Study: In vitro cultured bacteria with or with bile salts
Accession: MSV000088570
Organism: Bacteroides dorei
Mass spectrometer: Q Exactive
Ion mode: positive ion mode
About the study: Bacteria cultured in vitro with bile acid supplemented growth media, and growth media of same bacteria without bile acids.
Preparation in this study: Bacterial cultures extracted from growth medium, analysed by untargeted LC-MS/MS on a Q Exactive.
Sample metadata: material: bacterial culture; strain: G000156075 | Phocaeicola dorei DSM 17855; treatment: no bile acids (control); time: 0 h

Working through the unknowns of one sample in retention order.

{"id": "F1", "prec_mz": 354.1995, "charge": "1+", "rt_sec": 47, "m_z": [84.0809,70.0654,86.0965,354.1994,129.1024,224.0777,72.0811,110.0714,178.0727,142.0477,120.0808,136.0760,84.0445,74.0602], "abundance": [999,968,942,897,889,797,521,515,480,438,374,290,264,223], "ion": ["C5H10N+","C4H8N+","C5H12N+","C15H29N3NaO5+ (precursor)","","","C4H10N+","C5H8N3+","","C4H9NNaO3+","C8H10N+","C8H10NO+","C4H6NO+","C3H8NO+"]}
Call: Ion C15H29N3NaO5+, likely [M+Na]+ of C15H29N3O5; structure open. Another ion of the same compound would help confirm this.

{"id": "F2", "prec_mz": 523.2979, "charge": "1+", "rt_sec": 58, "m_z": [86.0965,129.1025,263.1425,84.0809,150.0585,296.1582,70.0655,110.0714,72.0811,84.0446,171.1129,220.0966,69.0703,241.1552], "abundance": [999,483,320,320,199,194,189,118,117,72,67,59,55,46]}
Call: By mass alone: 171.1129 C8H15N2O2+, 110.0714 C5H8N3+, 86.0965 C5H12N+, 84.0809 C5H10N+, 84.0446 C4H6NO+, 72.0811 C4H10N+, 70.0655 C4H8N+, 69.0703 C5H9+. Often a marker: 86.0965 (leucine or isoleucine immonium), 84.0809 (lysine or pipecolate immonium), 70.0655 (proline immonium); isomers are possible.

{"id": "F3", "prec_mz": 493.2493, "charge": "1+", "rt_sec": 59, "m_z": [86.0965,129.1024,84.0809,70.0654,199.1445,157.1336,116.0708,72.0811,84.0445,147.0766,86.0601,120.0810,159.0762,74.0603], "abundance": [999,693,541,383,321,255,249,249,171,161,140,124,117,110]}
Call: By mass alone: 159.0762 C6H11N2O3+, 157.1336 C8H17N2O+, 147.0766 C5H11N2O3+, 120.0810 C8H10N+, 116.0708 C5H10NO2+, 86.0965 C5H12N+, 86.0601 C4H8NO+, 84.0809 C5H10N+, 84.0445 C4H6NO+, 74.0603 C3H8NO+, 72.0811 C4H10N+, 70.0654 C4H8N+. Often a marker: 86.0965 (leucine or isoleucine immonium), 84.0809 (lysine or pipecolate immonium), 84.0445 (glutamate or glutamine fragment); isomers are possible. Formula candidates: C32H33N2O3+ 0.12.
